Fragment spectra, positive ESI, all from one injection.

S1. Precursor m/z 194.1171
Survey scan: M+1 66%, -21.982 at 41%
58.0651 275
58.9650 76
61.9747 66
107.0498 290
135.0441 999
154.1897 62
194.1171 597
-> Losses from the precursor: C3H9N to 135.0441. Fragments with one fitting formula: 58.0651 C3H8N+. Retention time: 822 s. CE 50.

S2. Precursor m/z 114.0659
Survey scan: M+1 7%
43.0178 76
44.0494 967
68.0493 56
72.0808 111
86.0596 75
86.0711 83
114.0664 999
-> [M+H]+ of C4H7N3O, probably Creatinine, CN1CC(=O)NC1=N. Likely class: Carboxylic acids and derivatives. Retention time: 822 s. CE 50.
Structure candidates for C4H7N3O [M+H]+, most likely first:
- Creatinine, CN1CC(=O)NC1=N 0.87
- not listed 0.13
Peaks:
- m/z 114.0664 precursor
- m/z 86.0711 C3H8N3+ (CO lost)
- m/z 44.0494 C2H6N+ (C2H2N2O lost)
- m/z 43.0178 C2H3O+ (C2H5N3 lost)

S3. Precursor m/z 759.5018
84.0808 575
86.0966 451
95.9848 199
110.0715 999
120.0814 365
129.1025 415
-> Fragments with one fitting formula: 129.1025 C6H13N2O+, 110.0715 C5H8N3+, 86.0966 C5H12N+, 84.0808 C5H10N+. The spectrum may be mixed. Retention time: 824 s. CE 50.

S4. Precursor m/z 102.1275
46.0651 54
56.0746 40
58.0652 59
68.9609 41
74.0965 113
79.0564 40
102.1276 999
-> Tentatively Triethylamine, CCN(CC)CC (C6H15N, [M+H]+). Likely class: Organonitrogen compounds. Retention time: 825 s. CE 50.
Structure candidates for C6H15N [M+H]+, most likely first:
- Triethylamine, CCN(CC)CC 0.68
- not listed 0.32
Peaks:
- m/z 102.1276 precursor
- m/z 74.0965 C4H12N+ (C2H4 lost)
- m/z 58.0652 C3H8N+ (C3H8 lost)
- m/z 46.0651 C2H8N+ (C4H8 lost)

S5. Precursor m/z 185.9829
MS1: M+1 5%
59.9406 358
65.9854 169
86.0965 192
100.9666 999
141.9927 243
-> Reads as inorganic or metal-containing ion. Retention time: 821 s. CE 50.

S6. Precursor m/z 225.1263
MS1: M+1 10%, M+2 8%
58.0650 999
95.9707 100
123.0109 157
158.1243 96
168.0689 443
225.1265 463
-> Likely formula C8H20N2O3S ([M+H]+, ion C8H21N2O3S+). Retention time: 819 s. CE 50.
Peaks:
- m/z 225.1265 precursor
- m/z 168.0689 C5H14NO3S+ (C3H7N lost)
- m/z 123.0109 C3H7O3S+
- m/z 58.0650 C3H8N+

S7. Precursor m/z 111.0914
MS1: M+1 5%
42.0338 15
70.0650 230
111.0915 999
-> Composition C6H11N2+; not identified further. A better scan would help confirm this. Retention time: 821 s. CE 50.
Peaks:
- m/z 111.0915 precursor
- m/z 70.0650 C4H8N+ (C2H3N lost)
- m/z 42.0338 C2H4N+ (C4H7N lost)

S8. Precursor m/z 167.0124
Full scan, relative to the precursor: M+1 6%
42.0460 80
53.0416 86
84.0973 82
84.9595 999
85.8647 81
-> Probably not a sample metabolite as such: calcium adduct ion, CaC5H7N2O2+. A better scan would help confirm this. Retention time: 819 s. CE 50.

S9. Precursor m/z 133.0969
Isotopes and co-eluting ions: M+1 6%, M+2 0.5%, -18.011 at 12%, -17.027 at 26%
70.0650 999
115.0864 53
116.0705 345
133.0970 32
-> [M+H]+ of C5H12N2O2, probably Ornithine, NCCCC(N)C(=O)O. Likely class: Carboxylic acids and derivatives. Retention time: 822 s. CE 50.
Structure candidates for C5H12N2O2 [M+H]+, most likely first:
- Ornithine, NCCCC(N)C(=O)O 0.83
- not listed 0.17
Peaks:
- m/z 133.0970 precursor
- m/z 116.0705 C5H10NO2+ (NH3 lost)
- m/z 115.0864 C5H11N2O+ (H2O lost)
- m/z 70.0650 C4H8N+ (CH5NO2 lost)

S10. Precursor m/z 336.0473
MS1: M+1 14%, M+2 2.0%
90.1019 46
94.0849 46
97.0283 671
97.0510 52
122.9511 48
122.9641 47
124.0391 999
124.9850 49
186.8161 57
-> [M+H]+ of C11H14NO9P, probably nicotinate mononucleotide, O=C([O-])c1ccc[n+](C2OC(COP(=O)(O)O)C(O)C2O)c1. Retention time: 823 s. CE 50.
Structure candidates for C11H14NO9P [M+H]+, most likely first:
- nicotinate mononucleotide, O=C([O-])c1ccc[n+](C2OC(COP(=O)(O)O)C(O)C2O)c1 0.83
- not listed 0.17
Peaks:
- m/z 124.0391 C6H6NO2+ (*[n+]1cccc(C(=O)[O-])c1)
- m/z 97.0283 C5H5O2+

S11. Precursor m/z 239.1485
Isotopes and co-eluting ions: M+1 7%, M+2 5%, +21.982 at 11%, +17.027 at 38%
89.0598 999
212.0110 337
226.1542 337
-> Likely formula C10H22O6 ([M+H]+, ion C10H23O6+). Retention time: 819 s. CE 50.
Structure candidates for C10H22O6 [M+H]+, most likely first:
- pentaethylene glycol, OCCOCCOCCOCCOCCO 0.46
- not listed 0.54
Peaks:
- m/z 89.0598 C4H9O2+

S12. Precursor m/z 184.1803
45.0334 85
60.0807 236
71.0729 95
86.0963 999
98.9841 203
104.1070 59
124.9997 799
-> Tentative composition C10H22N3+. The spectrum may be mixed. Retention time: 818 s. CE 50.
Peaks:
- m/z 86.0963 C5H12N+ (C5H10N2 lost)
- m/z 60.0807 C3H10N+

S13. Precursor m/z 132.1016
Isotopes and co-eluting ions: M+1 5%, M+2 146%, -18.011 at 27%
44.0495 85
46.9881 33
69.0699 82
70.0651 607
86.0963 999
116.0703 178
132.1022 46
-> [M+H]+ of C6H13NO2; a weak lead is Leucine, CC(C)CC(N)C(=O)O or something close to it. Likely class: Carboxylic acids and derivatives. Retention time: 822 s. CE 50.
Structure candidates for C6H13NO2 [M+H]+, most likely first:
- Leucine, CC(C)CC(N)C(=O)O 0.65
- Isoleucine, CCC(C)C(N)C(=O)O 0.03
- not listed 0.32
Peaks:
- m/z 132.1022 precursor
- m/z 116.0703 C5H10NO2+ (CH4 lost)
- m/z 86.0963 C5H12N+ (CH2O2 lost)
- m/z 70.0651 C4H8N+ (C2H6O2 lost)
- m/z 69.0699 C5H9+ (CH5NO2 lost)
- m/z 44.0495 C2H6N+ (C4H8O2 lost)

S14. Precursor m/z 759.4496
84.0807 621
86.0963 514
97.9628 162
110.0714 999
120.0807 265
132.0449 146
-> Fragments with one fitting formula: 120.0807 C8H10N+, 110.0714 C5H8N3+, 86.0963 C5H12N+, 84.0807 C5H10N+. The spectrum may be mixed. Retention time: 821 s. CE 50.

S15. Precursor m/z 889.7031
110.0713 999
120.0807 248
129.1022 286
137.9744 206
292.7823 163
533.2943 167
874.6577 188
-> Fragments with one fitting formula: 129.1022 C6H13N2O+, 120.0807 C8H10N+, 110.0713 C5H8N3+. Retention time: 823 s. CE 50.

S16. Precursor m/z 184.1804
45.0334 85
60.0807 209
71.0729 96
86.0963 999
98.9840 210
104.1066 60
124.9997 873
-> Tentative composition C10H22N3+. The spectrum may be mixed. Retention time: 824 s. CE 50.
Peaks:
- m/z 86.0963 C5H12N+ (C5H10N2 lost)
- m/z 60.0807 C3H10N+

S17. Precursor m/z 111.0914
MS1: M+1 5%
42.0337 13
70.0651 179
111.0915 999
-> Composition C6H11N2+; not identified further. A better scan would help confirm this. Retention time: 825 s. CE 50.
Peaks:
- m/z 111.0915 precursor
- m/z 70.0651 C4H8N+ (C2H3N lost)
- m/z 42.0337 C2H4N+ (C4H7N lost)

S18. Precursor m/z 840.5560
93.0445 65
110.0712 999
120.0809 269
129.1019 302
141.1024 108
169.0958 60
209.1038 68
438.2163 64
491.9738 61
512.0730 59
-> Fragments with one fitting formula: 141.1024 C7H13N2O+, 129.1019 C6H13N2O+, 120.0809 C8H10N+, 110.0712 C5H8N3+, 93.0445 C5H5N2+. The spectrum may be mixed. Retention time: 824 s. CE 50.

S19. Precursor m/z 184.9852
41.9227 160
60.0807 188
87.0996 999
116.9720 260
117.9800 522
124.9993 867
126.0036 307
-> Reads as inorganic or metal-containing ion. A better scan would help confirm this. The spectrum may be mixed. Retention time: 825 s. CE 50.

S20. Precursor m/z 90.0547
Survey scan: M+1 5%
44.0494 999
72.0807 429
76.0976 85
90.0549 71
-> Likely formula C3H7NO2 ([M+H]+, ion C3H8NO2+). Retention time: 822 s. CE 50.
Structure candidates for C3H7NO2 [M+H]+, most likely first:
- beta-Alanine, NCCC(=O)O 0.14
- Alanine, CC(N)C(=O)O 0.04
- Sarcosine, CNCC(=O)O 0.04
- not listed 0.78
Peaks:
- m/z 90.0549 precursor
- m/z 44.0494 C2H6N+ (CH2O2 lost)

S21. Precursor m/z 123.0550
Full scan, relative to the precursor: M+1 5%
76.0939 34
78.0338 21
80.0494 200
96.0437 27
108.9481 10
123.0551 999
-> Tentatively Nicotinamide, NC(=O)c1cccnc1 (C6H6N2O, [M+H]+). Likely class: Pyridines and derivatives. Retention time: 819 s. CE 50.
Structure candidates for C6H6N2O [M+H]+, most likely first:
- Nicotinamide, NC(=O)c1cccnc1 0.70
- not listed 0.30
Peaks:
- m/z 123.0551 precursor
- m/z 96.0437 C5H6NO+ (HCN lost)
- m/z 80.0494 C5H6N+ (HNCO lost)
- m/z 78.0338 C5H4N+ (CH3NO lost)

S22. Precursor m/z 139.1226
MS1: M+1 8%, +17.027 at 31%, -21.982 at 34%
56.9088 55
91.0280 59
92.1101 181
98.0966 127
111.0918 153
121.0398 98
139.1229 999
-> Composition C8H15N2+; not identified further. Retention time: 820 s. CE 50.

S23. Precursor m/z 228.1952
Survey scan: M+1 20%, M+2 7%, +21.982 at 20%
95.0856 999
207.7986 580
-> Composition C13H26NO2+; not identified further. A better scan would help confirm this. Retention time: 820 s. CE 50.
Peaks:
- m/z 95.0856 C7H11+

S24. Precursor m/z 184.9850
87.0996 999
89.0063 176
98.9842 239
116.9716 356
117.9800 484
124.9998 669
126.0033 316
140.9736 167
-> Reads as inorganic or metal-containing ion. A better scan would help confirm this. The spectrum may be mixed. Retention time: 820 s. CE 50.

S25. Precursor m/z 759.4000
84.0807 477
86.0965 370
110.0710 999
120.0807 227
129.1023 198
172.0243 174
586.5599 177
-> Fragments with one fitting formula: 172.0243 C6H6NO5+, 129.1023 C6H13N2O+, 120.0807 C8H10N+, 110.0710 C5H8N3+, 86.0965 C5H12N+, 84.0807 C5H10N+. Formula candidates: C35H59N4O14+ (score 0.18, explains 90%). The spectrum may be mixed. Retention time: 819 s. CE 50.

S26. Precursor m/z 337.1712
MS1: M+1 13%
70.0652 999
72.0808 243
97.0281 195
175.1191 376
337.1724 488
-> Likely formula C12H24N4O7 ([M+H]+, ion C12H25N4O7+). A better scan would help confirm this. Retention time: 824 s. CE 50.
Peaks:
- m/z 337.1724 precursor
- m/z 175.1191 C6H15N4O2+
- m/z 97.0281 C5H5O2+
- m/z 72.0808 C4H10N+
- m/z 70.0652 C4H8N+

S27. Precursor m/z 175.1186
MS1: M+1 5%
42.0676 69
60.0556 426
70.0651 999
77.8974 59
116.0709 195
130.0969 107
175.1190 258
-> Tentatively Arginine, NC(N)=NCCCC(N)C(=O)O (C6H14N4O2, [M+H]+). Likely class: Carboxylic acids and derivatives. Retention time: 822 s. CE 50.
Structure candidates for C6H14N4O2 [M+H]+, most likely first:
- Arginine, NC(N)=NCCCC(N)C(=O)O 0.68
- not listed 0.32
Peaks:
- m/z 175.1190 precursor
- m/z 130.0969 C5H12N3O+ (CH3NO lost)
- m/z 116.0709 C5H10NO2+ (CH5N3 lost)
- m/z 70.0651 C4H8N+

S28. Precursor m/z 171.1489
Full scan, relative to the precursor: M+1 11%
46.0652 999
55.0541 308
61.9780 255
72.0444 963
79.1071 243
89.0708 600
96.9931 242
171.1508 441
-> [M+H]+ of C9H18N2O, probably 3-Cyclohexyl-1,1-dimethylurea, CN(C)C(=O)NC1CCCCC1. Likely class: Organic carbonic acids and derivatives. Retention time: 824 s. CE 50.
Structure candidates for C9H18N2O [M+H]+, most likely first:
- 3-Cyclohexyl-1,1-dimethylurea, CN(C)C(=O)NC1CCCCC1 0.89
- not listed 0.11
Peaks:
- m/z 171.1508 precursor
- m/z 89.0708 C3H9N2O+ (C6H10 lost)
- m/z 72.0444 C3H6NO+ (C6H13N lost)
- m/z 55.0541 C4H7+
- m/z 46.0652 C2H8N+

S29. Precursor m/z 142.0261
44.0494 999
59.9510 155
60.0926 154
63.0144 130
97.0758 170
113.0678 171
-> Tentatively Ethanolamine phosphate, NCCOP(=O)(O)O (C2H8NO4P, [M+H]+). Retention time: 823 s. CE 50.
Structure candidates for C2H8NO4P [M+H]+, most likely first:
- Ethanolamine phosphate, NCCOP(=O)(O)O 0.61
- not listed 0.39
Peaks:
- m/z 44.0494 C2H6N+ (H3PO4 lost)

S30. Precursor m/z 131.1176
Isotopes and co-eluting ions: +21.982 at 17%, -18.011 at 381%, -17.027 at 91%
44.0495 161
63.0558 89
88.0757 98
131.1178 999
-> Likely formula C6H14N2O ([M+H]+, ion C6H15N2O+). Retention time: 818 s. CE 50.
Peaks:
- m/z 131.1178 precursor
- m/z 88.0757 C4H10NO+ (C2H5N lost)
- m/z 44.0495 C2H6N+ (C4H9NO lost)

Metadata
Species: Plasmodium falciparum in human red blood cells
Acquired on: Thermo Orbitrap Exploris 240
Sample: strain: PfD7-GFP; time: 12 h; treatment: vehicle (DMSO); material: red blood cells; health: infected; chromatography: HILIC; Atlantis Premier BEH Z-HILIC (100 x 2.1mm, 1.7um)
Data set: A Metabolite-Based Resistance Mechanism Against Malaria
Repository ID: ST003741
